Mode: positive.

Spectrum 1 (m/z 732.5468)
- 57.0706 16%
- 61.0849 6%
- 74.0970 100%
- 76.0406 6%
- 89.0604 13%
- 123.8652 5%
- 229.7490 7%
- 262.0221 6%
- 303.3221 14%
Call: Low-mass fragments fit 89.0604 C4H9O2+, 74.0970 C4H12N+. It comes off at 3.6 min.

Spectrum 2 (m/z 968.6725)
- 69.0051 5%
- 78.9296 5%
- 87.0446 22% C4H7O2+
- 89.0601 100% C4H9O2+
- 117.0913 9% C6H13O2+
- 133.0858 37% C6H13O3+
- 167.1910 5%
- 177.1119 8% C8H17O4+
- 303.3362 22%
- 719.6437 7%
Call: C46H98NO19+; most likely C46H94O19 as [M+NH4]+. No structure assigned. It comes off at 4.2 min.
Structure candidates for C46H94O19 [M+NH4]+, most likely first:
CCCCCCCCCCOCCOCCOCCOCCOCCOCCOCCOCCOCCOCCOCCOCCOCCOCCOCCOCCOCCOCCO 0.30
none of these 0.70

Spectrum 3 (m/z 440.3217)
- 52.8949 5%
- 56.9310 4%
- 57.0342 6% C3H5O+
- 59.0498 100% C3H7O+
- 60.0482 4%
- 115.0761 21% C6H11O2+
- 117.0914 30% C6H13O2+
- 122.8855 4%
- 136.0622 6%
- 147.8913 5%
- 150.1571 5%
- 197.2546 5%
- 219.2652 18%
Call: Ion formula probably C21H46NO8+. It comes off at 3.2 min.

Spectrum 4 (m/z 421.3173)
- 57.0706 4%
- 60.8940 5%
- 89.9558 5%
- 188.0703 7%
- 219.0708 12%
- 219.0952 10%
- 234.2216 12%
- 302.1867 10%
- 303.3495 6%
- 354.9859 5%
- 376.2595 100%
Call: Neutral losses: C2H7N to 376.2595. Candidate ion formulas, none certain: C23H41N4O3+, score 0.21. It comes off at 4.2 min.

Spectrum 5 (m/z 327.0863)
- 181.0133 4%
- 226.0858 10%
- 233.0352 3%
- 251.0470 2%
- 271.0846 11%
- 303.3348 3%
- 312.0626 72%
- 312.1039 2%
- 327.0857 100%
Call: Ion formula probably C18H15O6+. This spectrum alone may not be enough to confirm it. It comes off at 4.1 min.

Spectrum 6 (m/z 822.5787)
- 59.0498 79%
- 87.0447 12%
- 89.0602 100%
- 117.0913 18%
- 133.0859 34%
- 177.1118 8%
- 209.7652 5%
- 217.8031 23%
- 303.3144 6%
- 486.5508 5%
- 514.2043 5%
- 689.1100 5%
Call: Low-mass fragments fit 133.0859 C6H13O3+, 117.0913 C6H13O2+, 89.0602 C4H9O2+, 87.0447 C4H7O2+. Commonly read as 133.0859 (polyethylene glycol unit), 89.0602 (polyethylene glycol unit), though other structures fit. It comes off at 3.9 min.

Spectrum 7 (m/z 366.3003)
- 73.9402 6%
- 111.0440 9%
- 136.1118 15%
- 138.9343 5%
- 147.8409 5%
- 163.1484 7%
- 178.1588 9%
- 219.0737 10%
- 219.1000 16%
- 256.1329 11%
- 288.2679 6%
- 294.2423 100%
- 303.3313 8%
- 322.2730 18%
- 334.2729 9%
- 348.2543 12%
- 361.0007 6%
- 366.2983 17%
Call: Ion formula probably C22H40NO3+. It comes off at 4.0 min.

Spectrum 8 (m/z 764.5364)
- 57.0341 3%
- 59.0498 20% C3H7O+
- 87.0446 17% C4H7O2+
- 89.0602 100% C4H9O2+
- 89.0874 3%
- 117.0917 5% C6H13O2+
- 133.0861 34% C6H13O3+
- 177.1125 8% C8H17O4+
- 216.9385 16%
- 257.2961 3%
- 303.3288 5%
Call: Ion formula probably C36H78NO15+. Class: Organooxygen compounds. It comes off at 3.7 min.
Structure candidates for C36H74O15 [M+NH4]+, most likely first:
CCCCCCCCOCCOCCOCCOCCOCCOCCOCCOCCOCCOCCOCCOCCOCCOCCO 0.43
none of these 0.57

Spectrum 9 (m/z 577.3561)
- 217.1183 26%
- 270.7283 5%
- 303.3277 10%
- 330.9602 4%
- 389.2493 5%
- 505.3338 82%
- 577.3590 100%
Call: The ion is C27H54NaO11+. Another ion of the same compound would help confirm this. It comes off at 3.9 min.

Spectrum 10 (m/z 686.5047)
- 59.0498 17% C3H7O+
- 74.0970 100% C4H12N+
- 108.8742 6%
- 122.9229 6%
- 131.0705 11% C6H11O3+
- 217.8402 36%
- 359.0798 7%
Call: Ion formula probably C34H72NO12+. Another ion of the same compound would help confirm this. It comes off at 4.2 min.

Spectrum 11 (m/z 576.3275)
- 74.0970 7% C4H12N+
- 86.0970 23% C5H12N+
- 95.0862 4%
- 104.1073 100% C5H14NO+
- 146.9817 14% C2H5NaO4P+
- 204.7915 4%
- 219.0948 14%
- 303.3347 4%
- 360.0027 4%
- 393.2601 43%
- 517.2534 82%
- 576.3349 5% C26H52NNaO9P+ precursor
Call: C26H52NNaO9P+; most likely C26H52NO9P as [M+Na]+. No structure assigned. Class: Glycerophospholipids. It comes off at 3.4 min.
Structure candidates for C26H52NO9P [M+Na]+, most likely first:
CC(=O)OC(COCCCCCCCCCCCCCCCC(=O)O)COP(=O)([O-])OCC[N+](C)(C)C 0.06
none of these 0.94

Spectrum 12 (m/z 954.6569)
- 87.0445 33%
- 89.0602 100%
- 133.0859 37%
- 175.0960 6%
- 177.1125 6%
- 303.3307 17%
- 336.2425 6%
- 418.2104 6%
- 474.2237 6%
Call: Low-mass fragments fit 133.0859 C6H13O3+, 89.0602 C4H9O2+, 87.0445 C4H7O2+. Commonly read as 133.0859 (polyethylene glycol unit), 89.0602 (polyethylene glycol unit), though other structures fit. It comes off at 4.0 min.

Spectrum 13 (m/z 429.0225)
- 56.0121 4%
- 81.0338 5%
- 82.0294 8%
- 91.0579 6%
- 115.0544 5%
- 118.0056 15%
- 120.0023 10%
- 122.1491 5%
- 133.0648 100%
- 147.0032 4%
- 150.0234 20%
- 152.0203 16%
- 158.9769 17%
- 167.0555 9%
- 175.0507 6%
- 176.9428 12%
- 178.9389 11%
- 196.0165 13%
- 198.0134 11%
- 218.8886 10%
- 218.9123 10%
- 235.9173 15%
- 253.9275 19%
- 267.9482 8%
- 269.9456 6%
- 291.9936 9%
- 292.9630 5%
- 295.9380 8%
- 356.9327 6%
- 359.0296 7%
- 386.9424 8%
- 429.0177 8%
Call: Low-mass fragments fit 133.0648 C9H9O+, 115.0544 C9H7+, 82.0294 C4H4NO+. It comes off at 3.8 min.

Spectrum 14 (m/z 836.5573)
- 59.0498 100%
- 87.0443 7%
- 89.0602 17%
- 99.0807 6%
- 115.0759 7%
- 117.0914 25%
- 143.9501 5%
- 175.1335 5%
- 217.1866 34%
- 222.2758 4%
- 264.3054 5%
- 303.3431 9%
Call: Low-mass fragments fit 117.0914 C6H13O2+, 115.0759 C6H11O2+, 99.0807 C6H11O+, 89.0602 C4H9O2+, 87.0443 C4H7O2+, 59.0498 C3H7O+. Commonly read as 89.0602 (polyethylene glycol unit), though other structures fit. It comes off at 3.6 min.

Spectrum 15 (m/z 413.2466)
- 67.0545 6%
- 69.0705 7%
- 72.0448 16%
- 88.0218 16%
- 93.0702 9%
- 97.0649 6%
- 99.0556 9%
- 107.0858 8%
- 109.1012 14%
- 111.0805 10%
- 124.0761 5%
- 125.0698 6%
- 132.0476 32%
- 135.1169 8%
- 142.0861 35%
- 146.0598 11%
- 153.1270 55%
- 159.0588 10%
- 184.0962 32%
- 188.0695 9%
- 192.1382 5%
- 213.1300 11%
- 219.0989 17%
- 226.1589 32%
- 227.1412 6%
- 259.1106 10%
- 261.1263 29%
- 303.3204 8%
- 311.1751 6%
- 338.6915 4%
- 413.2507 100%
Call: Low-mass fragments fit 135.1169 C10H15+, 124.0761 C7H10NO+, 111.0805 C7H11O+, 109.1012 C8H13+, 107.0858 C8H11+, 99.0556 C4H7N2O+, 97.0649 C6H9O+, 93.0702 C7H9+, 72.0448 C3H6NO+, 69.0705 C5H9+, 67.0545 C5H7+. It comes off at 3.6 min.

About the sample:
Source given for the study: Staphylococcus
MS platform: Q Exactive HF
Preparation in this study: Butanol extraction of culture supernatant; LC-MS/MS on Q Exactive HF.
Project: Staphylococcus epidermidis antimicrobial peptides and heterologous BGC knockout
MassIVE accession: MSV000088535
